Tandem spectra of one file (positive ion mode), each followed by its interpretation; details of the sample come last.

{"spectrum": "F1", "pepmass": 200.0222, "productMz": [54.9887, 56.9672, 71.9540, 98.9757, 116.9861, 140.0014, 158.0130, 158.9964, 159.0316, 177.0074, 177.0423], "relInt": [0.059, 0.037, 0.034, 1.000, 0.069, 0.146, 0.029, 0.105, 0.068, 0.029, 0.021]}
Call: Likely calcium adduct ion: CaC6H10NO4+. Observed at 12 s.

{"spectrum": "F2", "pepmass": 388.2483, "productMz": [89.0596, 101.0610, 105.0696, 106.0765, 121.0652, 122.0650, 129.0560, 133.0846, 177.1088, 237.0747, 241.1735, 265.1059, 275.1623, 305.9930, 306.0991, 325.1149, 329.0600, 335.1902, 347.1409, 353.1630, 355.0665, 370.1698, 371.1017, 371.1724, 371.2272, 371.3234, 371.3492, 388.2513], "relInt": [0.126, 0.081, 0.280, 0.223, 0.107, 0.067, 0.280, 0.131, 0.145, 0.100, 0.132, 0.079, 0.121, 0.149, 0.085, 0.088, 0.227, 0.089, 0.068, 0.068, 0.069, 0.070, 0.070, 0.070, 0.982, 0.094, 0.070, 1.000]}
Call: Low-mass fragments fit 121.0652 C8H9O+, 105.0696 C8H9+, 89.0596 C4H9O2+. Observed at 27 s.

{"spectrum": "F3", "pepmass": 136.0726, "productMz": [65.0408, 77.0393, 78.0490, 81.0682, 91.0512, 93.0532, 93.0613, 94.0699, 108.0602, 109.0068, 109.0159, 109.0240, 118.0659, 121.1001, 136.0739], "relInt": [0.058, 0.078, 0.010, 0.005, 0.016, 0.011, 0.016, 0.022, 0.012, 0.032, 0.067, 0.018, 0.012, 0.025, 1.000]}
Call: Losses from the precursor: CH3NO to 91.0512. Observed at 28 s.

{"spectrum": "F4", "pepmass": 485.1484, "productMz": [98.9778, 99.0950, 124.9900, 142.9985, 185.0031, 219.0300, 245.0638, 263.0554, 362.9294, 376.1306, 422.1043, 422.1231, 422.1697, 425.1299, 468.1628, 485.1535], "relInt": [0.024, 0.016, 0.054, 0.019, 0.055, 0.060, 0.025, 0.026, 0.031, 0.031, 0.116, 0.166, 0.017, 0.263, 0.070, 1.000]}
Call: Formula candidates: C23H25N4O6S+, score 0.13. Losses from the precursor: C2H4O2 to 425.1299. Low-mass fragments fit 142.9985 C5H3O5+. Observed at 34 s.

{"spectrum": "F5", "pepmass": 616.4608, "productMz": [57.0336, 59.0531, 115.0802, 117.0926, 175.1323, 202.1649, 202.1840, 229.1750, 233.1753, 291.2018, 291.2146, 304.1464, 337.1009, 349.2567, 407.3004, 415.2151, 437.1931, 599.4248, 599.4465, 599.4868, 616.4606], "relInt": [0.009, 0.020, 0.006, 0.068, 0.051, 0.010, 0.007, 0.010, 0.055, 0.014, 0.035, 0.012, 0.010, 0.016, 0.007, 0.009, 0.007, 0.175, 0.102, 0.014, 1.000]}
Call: Ion formula probably C30H66NO11+. The call may need more than this one scan. Observed at 39 s.

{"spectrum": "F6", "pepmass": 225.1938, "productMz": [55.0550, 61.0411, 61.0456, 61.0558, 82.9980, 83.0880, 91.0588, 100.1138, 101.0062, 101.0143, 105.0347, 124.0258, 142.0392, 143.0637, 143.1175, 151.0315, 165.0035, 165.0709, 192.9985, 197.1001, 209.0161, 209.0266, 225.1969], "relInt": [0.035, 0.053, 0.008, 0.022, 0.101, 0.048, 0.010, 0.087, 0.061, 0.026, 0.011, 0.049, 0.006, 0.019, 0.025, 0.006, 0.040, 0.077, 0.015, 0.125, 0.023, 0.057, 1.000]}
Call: Composition C13H25N2O+; not identified further. Observed at 40 s.

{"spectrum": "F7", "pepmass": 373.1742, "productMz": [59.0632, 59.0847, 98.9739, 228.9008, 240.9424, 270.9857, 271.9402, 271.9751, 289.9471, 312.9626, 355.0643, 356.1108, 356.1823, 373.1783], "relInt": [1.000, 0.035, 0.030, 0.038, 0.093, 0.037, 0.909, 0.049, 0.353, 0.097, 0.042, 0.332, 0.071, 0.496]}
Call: Ion formula probably C20H25N2O5+. Another ion of the same compound would help confirm this. Some main peaks are unassigned, so the spectrum may be mixed. Observed at 42 s.

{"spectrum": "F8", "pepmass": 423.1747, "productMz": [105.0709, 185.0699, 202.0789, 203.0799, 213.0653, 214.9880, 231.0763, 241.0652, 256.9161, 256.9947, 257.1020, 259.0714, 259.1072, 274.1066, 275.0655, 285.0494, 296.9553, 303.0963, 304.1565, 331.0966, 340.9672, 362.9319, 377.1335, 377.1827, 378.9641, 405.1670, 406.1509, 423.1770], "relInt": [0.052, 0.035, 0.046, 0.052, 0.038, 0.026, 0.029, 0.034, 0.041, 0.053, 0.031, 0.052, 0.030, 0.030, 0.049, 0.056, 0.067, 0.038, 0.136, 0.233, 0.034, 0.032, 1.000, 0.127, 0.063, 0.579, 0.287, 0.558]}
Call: Formula candidates: C20H27N2O8+, score 0.67. If right, neutral C20H26N2O8, [M+H]+. If C20H27N2O8+: peaks explained: 406.1509 C20H24NO8+, 405.1670 C20H25N2O7+, 377.1335 C18H21N2O7+, 304.1565 C17H22NO4+, 275.0655 C13H11N2O5+, 259.0714 C13H11N2O4+, 105.0709 C8H9+. Losses from the precursor: NH3 to 406.1509, H2O to 405.1670, C2H6O to 377.1335. Observed at 43 s.

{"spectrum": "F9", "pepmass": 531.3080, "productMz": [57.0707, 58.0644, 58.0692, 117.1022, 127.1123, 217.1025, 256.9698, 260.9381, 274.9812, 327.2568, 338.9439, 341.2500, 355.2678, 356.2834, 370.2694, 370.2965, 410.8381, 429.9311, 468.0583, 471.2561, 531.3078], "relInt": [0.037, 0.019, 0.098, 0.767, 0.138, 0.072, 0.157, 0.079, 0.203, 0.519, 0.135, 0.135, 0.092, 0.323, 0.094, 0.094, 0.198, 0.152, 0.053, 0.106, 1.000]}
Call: Low-mass fragments fit 127.1123 C8H15O+, 117.1022 C5H13N2O+. Observed at 45 s.

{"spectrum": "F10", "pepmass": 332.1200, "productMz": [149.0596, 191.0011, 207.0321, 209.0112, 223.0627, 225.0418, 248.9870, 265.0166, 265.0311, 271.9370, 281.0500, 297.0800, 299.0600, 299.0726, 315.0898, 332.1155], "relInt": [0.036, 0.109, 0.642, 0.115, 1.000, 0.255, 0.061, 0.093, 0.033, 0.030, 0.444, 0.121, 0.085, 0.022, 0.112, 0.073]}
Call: Reads as siloxane background ion. Observed at 56 s.

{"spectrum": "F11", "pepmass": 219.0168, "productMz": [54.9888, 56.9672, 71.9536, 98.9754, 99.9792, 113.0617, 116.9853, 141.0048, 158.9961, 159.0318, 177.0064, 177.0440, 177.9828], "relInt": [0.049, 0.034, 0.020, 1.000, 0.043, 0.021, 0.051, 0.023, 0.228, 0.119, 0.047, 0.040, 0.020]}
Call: Reads as metal adduct ion. Observed at 62 s.

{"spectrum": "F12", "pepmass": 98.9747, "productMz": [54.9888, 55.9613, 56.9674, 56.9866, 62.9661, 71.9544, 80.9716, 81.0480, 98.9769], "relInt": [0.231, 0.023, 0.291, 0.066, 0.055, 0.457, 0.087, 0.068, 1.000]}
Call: Reads as inorganic or metal-containing ion. Observed at 76 s.

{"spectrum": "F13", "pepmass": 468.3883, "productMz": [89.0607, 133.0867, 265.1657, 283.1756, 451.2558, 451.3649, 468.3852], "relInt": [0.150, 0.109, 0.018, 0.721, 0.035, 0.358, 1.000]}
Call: Losses from the precursor: NH3 to 451.3649. Low-mass fragments fit 133.0867 C6H13O3+, 89.0607 C4H9O2+. Observed at 90 s.

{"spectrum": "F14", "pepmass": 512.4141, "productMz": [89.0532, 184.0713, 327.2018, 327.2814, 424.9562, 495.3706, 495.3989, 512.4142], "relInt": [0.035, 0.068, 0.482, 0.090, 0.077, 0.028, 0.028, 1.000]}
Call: [M+NH4]+ of C26H54O8; a weak lead is Dodecylheptaglycol, CCCCCCCCCCCCOCCOCCOCCOCCOCCOCCOCCO or something close to it. Observed at 140 s.
Ranked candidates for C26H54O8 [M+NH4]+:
  Dodecylheptaglycol, CCCCCCCCCCCCOCCOCCOCCOCCOCCOCCOCCO 0.65
  not listed 0.35
Fragment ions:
  327.2018 C14H31O8+ (C12H27N lost)
  512.4142 C26H58NO8+ precursor

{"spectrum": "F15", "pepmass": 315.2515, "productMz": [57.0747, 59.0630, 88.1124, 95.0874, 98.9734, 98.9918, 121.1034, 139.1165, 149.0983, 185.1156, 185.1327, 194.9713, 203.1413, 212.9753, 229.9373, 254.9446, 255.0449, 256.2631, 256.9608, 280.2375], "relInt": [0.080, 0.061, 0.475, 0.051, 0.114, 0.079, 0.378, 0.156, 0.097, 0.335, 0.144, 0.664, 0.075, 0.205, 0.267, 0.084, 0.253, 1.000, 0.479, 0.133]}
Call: Ion formula probably C18H35O4+. Some main peaks are unassigned, so the spectrum may be mixed. Observed at 146 s.

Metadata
Run details: material: lipid standards; method: positive mode; run type: standard
Title: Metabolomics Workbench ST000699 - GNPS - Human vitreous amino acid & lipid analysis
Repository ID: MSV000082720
